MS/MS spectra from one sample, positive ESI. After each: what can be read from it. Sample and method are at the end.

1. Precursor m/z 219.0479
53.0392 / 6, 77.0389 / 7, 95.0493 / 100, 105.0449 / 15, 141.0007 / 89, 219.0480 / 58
[M+H]+ of C12H10O2S, probably Diphenylsulfone, O=S(=O)(c1ccccc1)c1ccccc1. Likely class: Benzene and substituted derivatives. Estimated probability 0.90. RT = 682 s.
Annotated peaks: 219.0480 precursor; 141.0007 C6H5O2S+ (piece *S(=O)(=O)c1ccccc1); 95.0493 C6H7O+; 77.0389 C6H5+ phenyl; 53.0392 C4H5+
Candidates for C12H10O2S [M+H]+, with the chance of each: Diphenylsulfone, O=S(=O)(c1ccccc1)c1ccccc1 (0.90); not listed (0.10)

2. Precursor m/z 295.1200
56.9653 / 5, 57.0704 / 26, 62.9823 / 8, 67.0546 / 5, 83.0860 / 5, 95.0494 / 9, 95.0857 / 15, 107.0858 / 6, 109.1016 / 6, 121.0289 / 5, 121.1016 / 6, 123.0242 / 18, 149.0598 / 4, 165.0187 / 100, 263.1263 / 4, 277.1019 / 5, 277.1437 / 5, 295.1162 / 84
Low-mass fragments fit 121.1016 C9H13+, 109.1016 C8H13+, 107.0858 C8H11+, 95.0857 C7H11+, 67.0546 C5H7+, 57.0704 C4H9+. RT = 688 s

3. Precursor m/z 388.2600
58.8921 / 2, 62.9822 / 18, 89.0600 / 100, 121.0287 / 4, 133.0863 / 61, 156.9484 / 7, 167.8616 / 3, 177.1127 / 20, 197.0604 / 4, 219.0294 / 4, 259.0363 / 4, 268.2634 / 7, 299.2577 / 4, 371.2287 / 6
Low-mass fragments fit 89.0600 C4H9O2+. Often a marker: 89.0600 (polyethylene glycol unit); isomers are possible. Formula candidates: C20H39NO4P+ (score 0.17, explains 65%). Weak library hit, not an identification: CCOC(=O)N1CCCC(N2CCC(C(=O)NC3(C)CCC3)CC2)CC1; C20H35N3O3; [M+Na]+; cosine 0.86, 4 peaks. RT = 689 s

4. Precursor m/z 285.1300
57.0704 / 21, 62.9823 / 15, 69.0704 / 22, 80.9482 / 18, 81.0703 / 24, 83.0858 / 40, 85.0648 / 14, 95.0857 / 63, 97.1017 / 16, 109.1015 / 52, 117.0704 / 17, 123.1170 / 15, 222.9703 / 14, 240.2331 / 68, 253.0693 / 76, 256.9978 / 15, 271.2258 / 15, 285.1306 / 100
Low-mass fragments fit 123.1170 C9H15+, 117.0704 C9H9+, 109.1015 C8H13+, 97.1017 C7H13+, 95.0857 C7H11+, 83.0858 C6H11+, 81.0703 C6H9+, 69.0704 C5H9+, 57.0704 C4H9+. RT = 673 s

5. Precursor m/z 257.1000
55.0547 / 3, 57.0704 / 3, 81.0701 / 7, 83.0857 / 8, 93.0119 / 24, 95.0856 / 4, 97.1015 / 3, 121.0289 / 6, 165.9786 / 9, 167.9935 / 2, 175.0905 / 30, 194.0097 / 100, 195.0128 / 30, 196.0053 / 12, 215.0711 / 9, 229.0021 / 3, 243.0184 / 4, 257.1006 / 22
Low-mass fragments fit 83.0857 C6H11+, 81.0701 C6H9+. RT = 675 s

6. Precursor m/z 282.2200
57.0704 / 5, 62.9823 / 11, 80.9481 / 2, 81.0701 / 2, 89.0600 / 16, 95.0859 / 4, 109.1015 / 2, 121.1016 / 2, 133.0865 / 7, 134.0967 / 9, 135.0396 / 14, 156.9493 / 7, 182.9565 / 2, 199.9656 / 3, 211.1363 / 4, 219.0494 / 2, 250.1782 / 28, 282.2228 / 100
Low-mass fragments fit 134.0967 C9H12N+, 121.1016 C9H13+, 109.1015 C8H13+, 95.0859 C7H11+, 81.0701 C6H9+, 57.0704 C4H9+. RT = 682 s

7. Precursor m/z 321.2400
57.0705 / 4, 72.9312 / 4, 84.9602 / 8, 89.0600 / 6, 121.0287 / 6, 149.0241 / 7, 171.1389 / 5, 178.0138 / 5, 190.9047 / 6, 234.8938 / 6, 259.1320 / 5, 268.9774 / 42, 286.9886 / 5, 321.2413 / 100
Low-mass fragments fit 171.1389 C10H19O2+, 89.0600 C4H9O2+, 57.0705 C4H9+. RT = 683 s

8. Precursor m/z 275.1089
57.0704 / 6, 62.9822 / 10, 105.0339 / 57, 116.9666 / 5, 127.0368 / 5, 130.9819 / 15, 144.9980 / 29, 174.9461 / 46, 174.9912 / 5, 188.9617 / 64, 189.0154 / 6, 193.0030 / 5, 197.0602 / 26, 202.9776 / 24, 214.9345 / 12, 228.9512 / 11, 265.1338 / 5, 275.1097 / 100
Low-mass fragments fit 57.0704 C4H9+. RT = 675 s

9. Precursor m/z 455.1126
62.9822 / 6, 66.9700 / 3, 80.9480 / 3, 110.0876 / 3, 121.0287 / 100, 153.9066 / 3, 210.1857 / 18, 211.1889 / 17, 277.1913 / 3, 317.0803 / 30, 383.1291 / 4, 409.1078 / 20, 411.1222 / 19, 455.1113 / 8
Ion formula probably C27H19O7+. Estimated probability 0.53. RT = 681 s.
Annotated peaks: 455.1113 precursor; 411.1222 C26H19O5+ (CO2 lost); 409.1078 C26H17O5+ (CH2O2 lost); 317.0803 C20H13O4+

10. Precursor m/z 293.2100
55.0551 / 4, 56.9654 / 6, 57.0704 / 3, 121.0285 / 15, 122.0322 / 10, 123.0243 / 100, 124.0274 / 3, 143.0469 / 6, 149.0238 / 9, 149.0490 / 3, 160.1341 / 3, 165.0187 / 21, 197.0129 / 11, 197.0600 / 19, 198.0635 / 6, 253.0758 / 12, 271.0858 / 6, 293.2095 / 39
Ion formula probably C18H29O3+. This spectrum alone may not be enough to confirm it. RT = 682 s

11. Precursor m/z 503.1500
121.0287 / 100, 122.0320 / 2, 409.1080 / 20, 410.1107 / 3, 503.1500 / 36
Ion C32H23O6+, likely [M+H]+ of C32H22O6; structure open. Likely class: Benzene and substituted derivatives. Estimated probability 0.89. RT = 686 s.
Annotated peaks: 503.1500 precursor; 409.1080 C26H17O5+ (C6H6O lost)

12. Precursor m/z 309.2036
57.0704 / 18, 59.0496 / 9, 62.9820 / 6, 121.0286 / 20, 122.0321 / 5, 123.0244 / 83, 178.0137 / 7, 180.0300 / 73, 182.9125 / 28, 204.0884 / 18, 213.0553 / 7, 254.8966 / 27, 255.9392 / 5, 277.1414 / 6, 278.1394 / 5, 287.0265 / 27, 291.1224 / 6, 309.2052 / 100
Low-mass fragments fit 59.0496 C3H7O+, 57.0704 C4H9+. RT = 686 s

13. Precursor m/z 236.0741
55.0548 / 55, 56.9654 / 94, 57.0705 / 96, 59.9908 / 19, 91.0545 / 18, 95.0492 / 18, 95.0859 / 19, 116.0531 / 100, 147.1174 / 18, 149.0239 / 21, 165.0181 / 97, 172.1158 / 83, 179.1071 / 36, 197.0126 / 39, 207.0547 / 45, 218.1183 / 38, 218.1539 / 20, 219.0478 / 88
Ion C12H14NO2S+, likely [M+H]+ of C12H13NO2S; structure open. RT = 680 s

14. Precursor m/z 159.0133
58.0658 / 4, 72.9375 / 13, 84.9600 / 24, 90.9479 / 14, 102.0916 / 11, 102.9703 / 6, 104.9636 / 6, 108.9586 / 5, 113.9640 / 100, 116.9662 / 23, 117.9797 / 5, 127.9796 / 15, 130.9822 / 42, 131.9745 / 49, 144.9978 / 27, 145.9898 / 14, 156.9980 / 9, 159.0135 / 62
Likely inorganic or metal-containing ion. Estimated probability 0.80. RT = 687 s

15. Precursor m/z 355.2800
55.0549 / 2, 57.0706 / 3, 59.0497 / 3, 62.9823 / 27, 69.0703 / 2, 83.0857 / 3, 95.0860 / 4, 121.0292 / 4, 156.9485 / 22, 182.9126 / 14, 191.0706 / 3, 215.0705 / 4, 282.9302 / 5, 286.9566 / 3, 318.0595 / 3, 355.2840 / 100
Low-mass fragments fit 95.0860 C7H11+, 83.0857 C6H11+, 69.0703 C5H9+, 59.0497 C3H7O+, 57.0706 C4H9+, 55.0549 C4H7+. RT = 669 s

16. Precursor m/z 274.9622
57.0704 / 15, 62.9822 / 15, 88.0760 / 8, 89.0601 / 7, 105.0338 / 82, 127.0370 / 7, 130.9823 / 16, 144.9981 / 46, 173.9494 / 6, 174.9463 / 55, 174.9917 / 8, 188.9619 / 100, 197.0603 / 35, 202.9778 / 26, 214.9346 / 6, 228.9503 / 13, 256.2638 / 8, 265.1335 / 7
Losses from the precursor: C3H2O3 to 188.9619. Low-mass fragments fit 57.0704 C4H9+. RT = 683 s

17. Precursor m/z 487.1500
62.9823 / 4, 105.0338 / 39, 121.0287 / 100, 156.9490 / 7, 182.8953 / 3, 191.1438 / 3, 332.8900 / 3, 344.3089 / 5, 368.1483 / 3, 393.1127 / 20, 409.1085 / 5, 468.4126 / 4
Ion formula probably C32H23O5+. Estimated probability 0.61. RT = 689 s.
Annotated peaks: 409.1085 C26H17O5+ (C6H6 lost); 393.1127 C26H17O4+ (C6H6O lost); 105.0338 C7H5O+

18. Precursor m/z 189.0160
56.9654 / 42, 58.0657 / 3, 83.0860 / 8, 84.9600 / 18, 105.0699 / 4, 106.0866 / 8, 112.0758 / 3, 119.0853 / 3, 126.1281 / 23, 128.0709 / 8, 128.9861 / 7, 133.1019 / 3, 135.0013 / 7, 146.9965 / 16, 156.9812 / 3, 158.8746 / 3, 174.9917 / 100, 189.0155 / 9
Ion formula probably C8H6NaO4+. Possibly formed in the source. Much of the strong signal is not assigned to this ion. RT = 679 s

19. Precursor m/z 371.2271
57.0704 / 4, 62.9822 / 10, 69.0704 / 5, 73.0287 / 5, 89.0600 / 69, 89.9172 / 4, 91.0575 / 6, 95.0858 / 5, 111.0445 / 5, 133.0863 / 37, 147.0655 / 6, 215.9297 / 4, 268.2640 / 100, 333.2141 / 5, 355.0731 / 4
Ion formula probably C16H35O9+. Estimated probability 0.90. RT = 678 s.
Annotated peaks: 147.0655 C6H11O4+; 133.0863 C6H13O3+; 111.0445 C6H7O2+; 95.0858 C7H11+; 89.0600 C4H9O2+; 73.0287 C3H5O2+; 69.0704 C5H9+; 57.0704 C4H9+

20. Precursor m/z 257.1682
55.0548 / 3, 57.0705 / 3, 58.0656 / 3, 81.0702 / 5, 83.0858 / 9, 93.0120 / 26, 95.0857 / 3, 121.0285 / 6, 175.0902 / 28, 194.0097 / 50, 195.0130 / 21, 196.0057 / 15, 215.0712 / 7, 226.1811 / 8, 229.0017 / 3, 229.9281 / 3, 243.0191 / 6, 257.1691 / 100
Ion formula probably C13H25N2OS+. RT = 690 s

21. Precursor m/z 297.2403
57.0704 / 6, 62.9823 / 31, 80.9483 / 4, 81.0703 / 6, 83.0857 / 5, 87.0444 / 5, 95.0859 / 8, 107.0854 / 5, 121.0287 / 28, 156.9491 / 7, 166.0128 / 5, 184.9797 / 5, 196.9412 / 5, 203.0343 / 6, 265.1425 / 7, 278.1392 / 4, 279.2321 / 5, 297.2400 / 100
Low-mass fragments fit 95.0859 C7H11+, 87.0444 C4H7O2+, 83.0857 C6H11+, 81.0703 C6H9+, 57.0704 C4H9+. RT = 671 s

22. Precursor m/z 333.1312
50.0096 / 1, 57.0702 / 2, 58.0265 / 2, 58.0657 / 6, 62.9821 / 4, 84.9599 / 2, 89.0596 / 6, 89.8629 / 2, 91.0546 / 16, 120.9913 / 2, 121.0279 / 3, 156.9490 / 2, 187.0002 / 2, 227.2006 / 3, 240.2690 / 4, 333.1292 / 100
Low-mass fragments fit 91.0546 C7H7+, 89.0596 C4H9O2+, 58.0657 C3H8N+, 57.0702 C4H9+. Often a marker: 91.0546 (benzyl or tropylium), 89.0596 (polyethylene glycol unit); isomers are possible. RT = 681 s

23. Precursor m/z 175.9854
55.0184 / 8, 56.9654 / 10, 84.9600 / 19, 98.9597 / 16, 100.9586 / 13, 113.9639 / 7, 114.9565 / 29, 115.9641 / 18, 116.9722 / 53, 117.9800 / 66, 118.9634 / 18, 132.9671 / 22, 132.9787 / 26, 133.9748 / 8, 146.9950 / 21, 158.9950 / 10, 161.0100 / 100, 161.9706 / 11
Likely inorganic or metal-containing ion. Estimated probability 0.80. RT = 679 s

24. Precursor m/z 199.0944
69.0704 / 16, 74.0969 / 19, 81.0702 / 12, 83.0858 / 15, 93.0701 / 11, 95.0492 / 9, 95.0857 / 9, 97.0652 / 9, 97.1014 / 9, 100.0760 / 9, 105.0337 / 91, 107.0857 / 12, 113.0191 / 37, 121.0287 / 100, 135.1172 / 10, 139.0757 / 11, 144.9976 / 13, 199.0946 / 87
Low-mass fragments fit 97.1014 C7H13+, 83.0858 C6H11+, 69.0704 C5H9+. RT = 684 s

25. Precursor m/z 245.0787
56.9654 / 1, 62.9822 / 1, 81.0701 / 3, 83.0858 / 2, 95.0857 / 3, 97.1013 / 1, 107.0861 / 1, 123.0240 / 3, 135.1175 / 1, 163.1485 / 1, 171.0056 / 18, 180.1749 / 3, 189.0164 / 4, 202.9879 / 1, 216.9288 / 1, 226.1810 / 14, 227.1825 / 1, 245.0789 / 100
[M+Na]+ of C12H14O4; a weak lead is Monobutyl phthalate, CCCCOC(=O)c1ccccc1C(=O)O or something close to it. Estimated probability 0.66. RT = 681 s.
Annotated peaks: 245.0789 precursor; 189.0164 C8H6NaO4+ (C4H8 lost); 107.0861 C8H11+; 95.0857 C7H11+; 83.0858 C6H11+; 81.0701 C6H9+
Candidates for C12H14O4 [M+Na]+, with the chance of each: Monobutyl phthalate, CCCCOC(=O)c1ccccc1C(=O)O (0.12); not listed (0.88)

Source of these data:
Mass spectrometer: Q Exactive
Sample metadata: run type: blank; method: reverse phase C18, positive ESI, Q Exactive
Project: ABX 3D Mouse Plates 1-16
MassIVE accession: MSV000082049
